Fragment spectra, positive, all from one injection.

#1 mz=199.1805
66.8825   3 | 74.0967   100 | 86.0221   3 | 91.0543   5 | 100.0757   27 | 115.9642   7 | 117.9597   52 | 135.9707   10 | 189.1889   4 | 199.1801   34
Likely formula C11H22N2O ([M+H]+, ion C11H23N2O+). Likely class: Organic carbonic acids and derivatives. Confidence 0.76. tR 8.9 min.
Fragment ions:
- m/z 74.0967 C4H12N+
- m/z 91.0543 C7H7+
- m/z 100.0757 C5H10NO+ (C6H13N lost)
- m/z 199.1801 C11H23N2O+ precursor
Structure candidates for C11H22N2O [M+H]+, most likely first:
- 0.49 3-cyclohexyl-1,1-diethylurea, CCN(CC)C(=O)NC1CCCCC1
- 0.51 something else

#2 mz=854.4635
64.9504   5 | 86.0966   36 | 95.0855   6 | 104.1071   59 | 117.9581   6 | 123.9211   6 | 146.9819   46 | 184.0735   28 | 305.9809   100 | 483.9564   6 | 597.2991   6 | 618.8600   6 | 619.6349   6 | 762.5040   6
Fragments with one fitting formula: 104.1071 C5H14NO+, 95.0855 C7H11+, 86.0966 C5H12N+. Possible markers: 104.1071 (choline). tR 8.8 min.

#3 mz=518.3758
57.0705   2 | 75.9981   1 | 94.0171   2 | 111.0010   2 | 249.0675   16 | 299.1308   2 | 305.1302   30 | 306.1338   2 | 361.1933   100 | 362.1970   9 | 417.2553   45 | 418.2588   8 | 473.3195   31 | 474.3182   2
Neutral losses: C2H7N to 473.3195. Formula candidates: C31H53NO3P+ (68% of fragment height). tR 9.0 min.

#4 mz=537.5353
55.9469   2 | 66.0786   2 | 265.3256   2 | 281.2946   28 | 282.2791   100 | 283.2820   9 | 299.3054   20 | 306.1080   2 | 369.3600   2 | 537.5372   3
Tentatively N-[2-(hexadecanoylamino)ethyl]hexadecanamide, CCCCCCCCCCCCCCCC(=O)NCCNC(=O)CCCCCCCCCCCCCCC or a related isomer (C34H68N2O2, [M+H]+). Confidence 0.68. tR 9.1 min.
Fragment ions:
- m/z 281.2946 C18H37N2+
- m/z 282.2791 C18H36NO+
- m/z 299.3054 C18H39N2O+
- m/z 537.5372 C34H69N2O2+ precursor
Structure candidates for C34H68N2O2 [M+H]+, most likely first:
- 0.68 N-[2-(hexadecanoylamino)ethyl]hexadecanamide, CCCCCCCCCCCCCCCC(=O)NCCNC(=O)CCCCCCCCCCCCCCC
- 0.32 something else

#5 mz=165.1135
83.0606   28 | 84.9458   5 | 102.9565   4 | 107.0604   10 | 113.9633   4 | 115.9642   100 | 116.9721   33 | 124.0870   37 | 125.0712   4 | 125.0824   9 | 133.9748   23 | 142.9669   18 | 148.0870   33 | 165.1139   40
Tentative composition C8H13N4+. Much of the strong signal is not assigned to this ion. tR 9.1 min.

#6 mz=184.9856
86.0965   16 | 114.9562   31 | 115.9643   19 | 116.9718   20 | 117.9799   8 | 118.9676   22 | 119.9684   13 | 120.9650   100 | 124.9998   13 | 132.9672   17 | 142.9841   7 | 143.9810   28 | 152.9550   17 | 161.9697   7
Likely inorganic or metal-containing ion. Confidence 0.80. tR 9.0 min.

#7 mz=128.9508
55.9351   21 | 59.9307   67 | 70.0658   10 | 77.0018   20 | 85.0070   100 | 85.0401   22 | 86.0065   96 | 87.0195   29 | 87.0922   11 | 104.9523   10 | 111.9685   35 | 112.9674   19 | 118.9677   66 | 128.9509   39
Likely inorganic or metal-containing ion. Confidence 0.80. tR 8.8 min.

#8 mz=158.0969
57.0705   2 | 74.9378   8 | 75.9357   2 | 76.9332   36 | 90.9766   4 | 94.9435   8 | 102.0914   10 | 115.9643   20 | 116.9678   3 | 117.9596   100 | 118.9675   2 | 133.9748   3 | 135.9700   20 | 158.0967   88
Likely inorganic or metal-containing ion. Confidence 0.80. tR 8.9 min.

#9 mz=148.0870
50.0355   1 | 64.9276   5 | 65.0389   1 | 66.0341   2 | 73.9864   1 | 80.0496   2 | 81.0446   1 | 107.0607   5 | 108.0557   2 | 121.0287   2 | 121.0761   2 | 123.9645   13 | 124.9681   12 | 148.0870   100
Tentative composition C8H10N3+. tR 8.9 min.

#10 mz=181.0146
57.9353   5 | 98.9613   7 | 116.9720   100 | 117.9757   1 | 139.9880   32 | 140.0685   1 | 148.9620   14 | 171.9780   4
Likely inorganic or metal-containing ion. Confidence 0.80. tR 9.1 min.

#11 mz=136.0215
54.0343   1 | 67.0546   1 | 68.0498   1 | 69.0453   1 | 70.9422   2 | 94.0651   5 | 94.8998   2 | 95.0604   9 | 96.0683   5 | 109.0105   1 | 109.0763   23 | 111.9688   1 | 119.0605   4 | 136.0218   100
Tentative composition C7H6NS+. tR 9.0 min.

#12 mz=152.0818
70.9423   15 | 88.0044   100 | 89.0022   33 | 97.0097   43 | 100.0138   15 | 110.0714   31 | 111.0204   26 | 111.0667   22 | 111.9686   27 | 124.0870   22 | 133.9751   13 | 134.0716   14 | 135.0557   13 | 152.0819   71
Tentative composition C7H10N3O+. tR 8.8 min.

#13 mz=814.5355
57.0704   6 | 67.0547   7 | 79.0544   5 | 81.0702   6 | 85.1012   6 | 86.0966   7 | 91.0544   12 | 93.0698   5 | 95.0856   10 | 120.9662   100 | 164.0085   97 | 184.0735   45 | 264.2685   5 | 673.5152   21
Tentative composition C45H78NNaO8P+. Confidence 0.54. tR 9.0 min.
Fragment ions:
- m/z 57.0704 C4H9+
- m/z 67.0547 C5H7+
- m/z 79.0544 C6H7+
- m/z 81.0702 C6H9+
- m/z 85.1012 C6H13+
- m/z 86.0966 C5H12N+
- m/z 91.0544 C7H7+
- m/z 93.0698 C7H9+
- m/z 95.0856 C7H11+
- m/z 164.0085 C2H8NNaO4P+
- m/z 264.2685 C18H34N+

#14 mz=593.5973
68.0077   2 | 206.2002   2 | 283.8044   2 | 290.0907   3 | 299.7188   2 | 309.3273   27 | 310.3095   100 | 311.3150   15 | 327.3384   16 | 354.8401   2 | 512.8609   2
The ion is C38H77N2O2+. tR 9.0 min.

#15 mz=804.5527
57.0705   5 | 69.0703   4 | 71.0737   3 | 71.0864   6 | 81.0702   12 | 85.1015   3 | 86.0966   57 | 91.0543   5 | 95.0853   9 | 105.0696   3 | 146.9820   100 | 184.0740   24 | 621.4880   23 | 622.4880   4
Likely formula C44H80NO8P ([M+Na]+, ion C44H80NNaO8P+). Confidence 0.75. tR 9.0 min.
Fragment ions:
- m/z 57.0705 C4H9+
- m/z 69.0703 C5H9+
- m/z 71.0864 C5H11+
- m/z 81.0702 C6H9+
- m/z 86.0966 C5H12N+
- m/z 91.0543 C7H7+
- m/z 95.0853 C7H11+
- m/z 146.9820 C2H5NaO4P+

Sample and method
Organism: Mus musculus
Mass spectrometer: Q Exactive
Preparation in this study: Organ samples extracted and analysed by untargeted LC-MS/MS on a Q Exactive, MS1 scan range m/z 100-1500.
Sample metadata: material: brain; sex: female
Study: ABX 3D Mouse Plates 22-28
Keywords: 3DMouse
